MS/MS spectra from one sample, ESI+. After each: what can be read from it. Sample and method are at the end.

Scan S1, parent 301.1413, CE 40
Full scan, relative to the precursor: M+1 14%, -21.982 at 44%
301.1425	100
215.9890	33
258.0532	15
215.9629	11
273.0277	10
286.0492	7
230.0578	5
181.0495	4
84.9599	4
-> The ion is C16H22NaO4+. This ion alone may not settle the call. Eluted at 4.2 min.

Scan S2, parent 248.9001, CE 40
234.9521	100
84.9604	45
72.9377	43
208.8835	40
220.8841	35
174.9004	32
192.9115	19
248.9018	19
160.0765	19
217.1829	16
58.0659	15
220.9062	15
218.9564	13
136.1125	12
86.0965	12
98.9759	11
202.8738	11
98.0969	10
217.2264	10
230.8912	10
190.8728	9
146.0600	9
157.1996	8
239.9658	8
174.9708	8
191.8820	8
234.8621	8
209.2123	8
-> Likely inorganic or metal-containing ion. The spectrum may be mixed. Eluted at 4.2 min.

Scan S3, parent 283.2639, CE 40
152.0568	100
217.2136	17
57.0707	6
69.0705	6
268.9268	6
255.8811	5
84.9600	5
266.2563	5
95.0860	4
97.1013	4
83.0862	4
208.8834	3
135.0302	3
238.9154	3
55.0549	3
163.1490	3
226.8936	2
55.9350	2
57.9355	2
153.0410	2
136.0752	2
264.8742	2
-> Tentative composition C18H35O2+. This scan alone may not settle the call. Much of the strong signal is not assigned to this ion. The spectrum may be mixed. Eluted at 4.2 min.

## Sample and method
Sample origin: Triticum aestivum
Mass spectrometer: Thermo Q Exactive HF-X Orbitrap
Method: positive polarity, C18
Extract: 80% methanol
Material: grain
Strain: Zhengmai 7698
Sample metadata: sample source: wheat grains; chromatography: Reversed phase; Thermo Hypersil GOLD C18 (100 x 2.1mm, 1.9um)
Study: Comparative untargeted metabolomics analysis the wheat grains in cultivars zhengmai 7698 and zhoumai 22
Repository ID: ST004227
